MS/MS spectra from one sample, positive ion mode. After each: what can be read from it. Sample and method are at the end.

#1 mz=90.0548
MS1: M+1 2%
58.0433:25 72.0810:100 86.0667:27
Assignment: Ion formula C3H8NO2+; adduct and structure open. Much of the strong signal is not assigned to this ion. Eluted at 0.1 min. CE 53.

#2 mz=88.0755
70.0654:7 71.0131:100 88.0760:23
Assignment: Ion formula C4H10NO+; adduct and structure open. This scan alone may not settle the call. Much of the strong signal is not assigned to this ion. The spectrum may be mixed. Eluted at 0.1 min. CE 53.

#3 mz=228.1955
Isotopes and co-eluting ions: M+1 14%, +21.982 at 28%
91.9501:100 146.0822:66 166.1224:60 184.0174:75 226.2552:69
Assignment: Ion formula C13H26NO2+; adduct and structure open. Much of the strong signal is not assigned to this ion. Eluted at 0.2 min. CE 53.

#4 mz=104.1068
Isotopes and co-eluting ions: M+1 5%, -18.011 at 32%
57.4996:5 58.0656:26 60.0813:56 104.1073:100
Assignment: Tentatively Choline, C[N+](C)(C)CCO or a related isomer (C5H14NO, [M]+). Class: Organonitrogen compounds. Eluted at 0.0 min. CE 53.
Ranked candidates for C5H14NO [M]+: Choline, C[N+](C)(C)CCO 0.47; none of these 0.53
Peaks: m/z 58.0656 C3H8N+ (C2H6O lost); m/z 60.0813 C3H10N+ (C2H4O lost); m/z 104.1073 C5H14NO+ precursor

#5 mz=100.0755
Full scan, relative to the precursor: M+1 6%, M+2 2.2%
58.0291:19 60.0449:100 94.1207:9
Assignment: Ion formula C5H10NO+; adduct and structure open. Eluted at 0.2 min. CE 53.
Ranked candidates for C5H9NO [M+H]+: alpha-Valerolactam, CCCC1NC1=O 0.12; 3-propan-2-ylaziridin-2-one, CC(C)C1NC1=O 0.05; none of these 0.83
Peaks: m/z 58.0291 C2H4NO+ (C3H6 lost); m/z 60.0449 C2H6NO+ (C3H4 lost)

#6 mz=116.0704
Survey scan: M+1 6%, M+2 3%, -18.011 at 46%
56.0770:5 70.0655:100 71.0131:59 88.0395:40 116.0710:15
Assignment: C5H10NO2+; most likely C5H9NO2 as [M+H]+. No structure assigned. Class: Carboxylic acids and derivatives. Eluted at 0.1 min. CE 53.
Ranked candidates for C5H9NO2 [M+H]+: Proline, O=C(O)C1CCCN1 0.41; none of these 0.59
Peaks: m/z 70.0655 C4H8N+ (CH2O2 lost); m/z 71.0131 C3H3O2+ (C2H7N lost); m/z 88.0395 C3H6NO2+ (C2H4 lost); m/z 116.0710 C5H10NO2+ precursor

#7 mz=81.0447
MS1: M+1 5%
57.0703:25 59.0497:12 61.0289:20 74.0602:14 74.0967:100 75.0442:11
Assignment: Ion formula C4H5N2+; adduct and structure open. This scan alone may not settle the call. Much of the strong signal is not assigned to this ion. Eluted at 0.0 min. CE 53.

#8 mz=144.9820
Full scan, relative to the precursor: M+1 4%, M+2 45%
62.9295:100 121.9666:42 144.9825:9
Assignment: Reads as inorganic or metal-containing ion. Eluted at 0.0 min. CE 53.

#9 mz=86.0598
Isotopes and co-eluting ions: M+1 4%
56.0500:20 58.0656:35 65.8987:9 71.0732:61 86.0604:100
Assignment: C4H8NO+; most likely C4H7NO as [M+H]+. No structure assigned. Eluted at 0.1 min. CE 53.

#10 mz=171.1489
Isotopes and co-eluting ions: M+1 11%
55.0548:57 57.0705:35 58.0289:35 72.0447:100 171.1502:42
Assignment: C9H19N2O+; most likely C9H18N2O as [M+H]+. No structure assigned. Eluted at 0.2 min. CE 53.
Ranked candidates for C9H18N2O [M+H]+: 3-Cyclohexyl-1,1-dimethylurea, CN(C)C(=O)NC1CCCCC1 0.25; none of these 0.75
Peaks: m/z 55.0548 C4H7+ (C5H12N2O lost); m/z 57.0705 C4H9+ (C5H10N2O lost); m/z 58.0289 C2H4NO+ (C7H15N lost); m/z 72.0447 C3H6NO+ (C6H13N lost); m/z 171.1502 C9H19N2O+ precursor

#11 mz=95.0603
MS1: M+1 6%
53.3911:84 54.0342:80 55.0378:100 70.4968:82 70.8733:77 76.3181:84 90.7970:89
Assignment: Ion formula C5H7N2+; adduct and structure open. Much of the strong signal is not assigned to this ion. Eluted at 0.2 min. CE 53.

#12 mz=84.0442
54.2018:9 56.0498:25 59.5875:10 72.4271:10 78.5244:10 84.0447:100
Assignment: Ion formula C4H6NO+; adduct and structure open. This scan alone may not settle the call. The spectrum may be mixed. Eluted at 0.2 min. CE 53.

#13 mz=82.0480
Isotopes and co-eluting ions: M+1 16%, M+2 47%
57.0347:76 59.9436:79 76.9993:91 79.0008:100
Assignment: Ion formula C4H5N2+; adduct and structure open. What was isolated is the M+1 isotope of that ion. Eluted at 0.1 min. CE 53.

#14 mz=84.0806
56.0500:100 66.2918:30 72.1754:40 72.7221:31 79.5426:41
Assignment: Ion formula C5H10N+; adduct and structure open. This scan alone may not settle the call. The spectrum may be mixed. Eluted at 0.1 min. CE 53.

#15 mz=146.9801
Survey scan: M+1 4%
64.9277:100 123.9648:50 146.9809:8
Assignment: Reads as inorganic or metal-containing ion. Eluted at 0.0 min. CE 53.

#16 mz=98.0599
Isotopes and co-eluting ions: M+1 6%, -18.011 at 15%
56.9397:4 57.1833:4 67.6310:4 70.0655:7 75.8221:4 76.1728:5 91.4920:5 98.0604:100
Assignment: Ion formula C5H8NO+; adduct and structure open. This scan alone may not settle the call. Eluted at 0.1 min. CE 53.

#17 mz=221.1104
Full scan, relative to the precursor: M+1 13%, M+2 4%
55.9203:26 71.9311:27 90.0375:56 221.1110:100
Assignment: Likely Xylazine, Cc1cccc(C)c1NC1=NCCCS1 (C12H16N2S, [M+H]+). Class: Benzene and substituted derivatives. Eluted at 0.2 min. CE 53.
Ranked candidates for C12H16N2S [M+H]+: Xylazine, Cc1cccc(C)c1NC1=NCCCS1 0.87; none of these 0.13
Peaks: m/z 90.0375 C3H8NS+ (C9H9N lost); m/z 221.1110 C12H17N2S+ precursor

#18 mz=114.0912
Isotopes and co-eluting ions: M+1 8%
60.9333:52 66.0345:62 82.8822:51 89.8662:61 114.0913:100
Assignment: Ion formula C6H12NO+; adduct and structure open. Eluted at 0.2 min. CE 53.

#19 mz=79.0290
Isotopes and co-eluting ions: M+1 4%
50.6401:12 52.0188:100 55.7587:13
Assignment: C4H3N2+; most likely C4H2N2 as [M+H]+. No structure assigned. This scan alone may not settle the call. Eluted at 0.1 min. CE 53.
Peaks: m/z 52.0188 C3H2N+ (HCN lost)

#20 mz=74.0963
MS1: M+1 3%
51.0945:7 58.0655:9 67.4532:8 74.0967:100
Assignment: Ion formula C4H12N+; adduct and structure open. This scan alone may not settle the call. Eluted at 0.1 min. CE 53.

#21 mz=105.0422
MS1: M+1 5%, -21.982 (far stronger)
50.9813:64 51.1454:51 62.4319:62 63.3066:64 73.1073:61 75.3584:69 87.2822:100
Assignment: Ion formula C4H6N2Na+; adduct and structure open. Another ion of the same compound would help confirm this. Much of the strong signal is not assigned to this ion. Eluted at 0.1 min. CE 53.

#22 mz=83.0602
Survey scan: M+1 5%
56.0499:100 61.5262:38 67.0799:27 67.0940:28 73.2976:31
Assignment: C4H7N2+; most likely C4H6N2 as [M+H]+. No structure assigned. Much of the strong signal is not assigned to this ion. Eluted at 0.1 min. CE 53.

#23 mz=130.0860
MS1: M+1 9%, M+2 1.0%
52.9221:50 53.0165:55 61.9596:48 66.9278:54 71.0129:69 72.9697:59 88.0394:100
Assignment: Ion formula C6H12NO2+; adduct and structure open. Eluted at 0.1 min. CE 53.

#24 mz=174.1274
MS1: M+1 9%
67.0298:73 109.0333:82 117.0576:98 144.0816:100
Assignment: C12H16N+; most likely C12H15N as [M+H]+. No structure assigned. Eluted at 0.2 min. CE 53.
Ranked candidates for C12H15N [M+H]+: 2,2,4-Trimethyl-1,2-dihydroquinoline, CC1=CC(C)(C)Nc2ccccc21 0.30; Julolidine, c1cc2c3c(c1)CCCN3CCC2 0.17; 2-ethyl-6-methyl-3,4-dihydroquinoline, CCC1=Nc2ccc(C)cc2CC1 0.09; none of these 0.44
Peaks: m/z 117.0576 C8H7N+•; m/z 144.0816 C10H10N+ (C2H6 lost)

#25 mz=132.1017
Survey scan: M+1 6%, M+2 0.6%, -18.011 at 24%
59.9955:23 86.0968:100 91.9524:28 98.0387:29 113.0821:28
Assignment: C6H14NO2+; most likely C6H13NO2 as [M+H]+. No structure assigned. Eluted at 0.0 min. CE 53.

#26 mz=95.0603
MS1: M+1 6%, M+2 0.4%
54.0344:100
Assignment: Ion formula C5H7N2+; adduct and structure open. Eluted at 0.0 min. CE 53.
Peaks: m/z 54.0344 C3H4N+ (C2H3N lost)

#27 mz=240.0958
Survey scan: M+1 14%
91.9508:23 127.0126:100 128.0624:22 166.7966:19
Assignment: Ion formula C13H17ClNO+; adduct and structure open. What was isolated is the M+2 isotope of that ion. Eluted at 0.2 min. CE 53.

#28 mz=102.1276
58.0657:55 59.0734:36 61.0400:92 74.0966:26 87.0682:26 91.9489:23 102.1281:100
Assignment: C6H16N+; most likely C6H15N as [M+H]+. No structure assigned. The spectrum may be mixed. Eluted at 0.2 min. CE 53.

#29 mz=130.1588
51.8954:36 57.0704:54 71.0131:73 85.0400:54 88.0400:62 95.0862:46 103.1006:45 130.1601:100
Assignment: Ion formula C8H20N+; adduct and structure open. Much of the strong signal is not assigned to this ion. The spectrum may be mixed. Eluted at 0.1 min. CE 53.

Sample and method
Organism or sample type: Rattus norvegicus
Instrument: Thermo Q Exactive Orbitrap
Study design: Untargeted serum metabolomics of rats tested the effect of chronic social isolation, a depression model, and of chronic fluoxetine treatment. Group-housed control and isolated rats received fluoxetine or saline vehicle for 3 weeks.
Treatment: fluoxetine
Dose: 15 mg/kg/day
Material: serum
Time: 3 weeks treatment
Health: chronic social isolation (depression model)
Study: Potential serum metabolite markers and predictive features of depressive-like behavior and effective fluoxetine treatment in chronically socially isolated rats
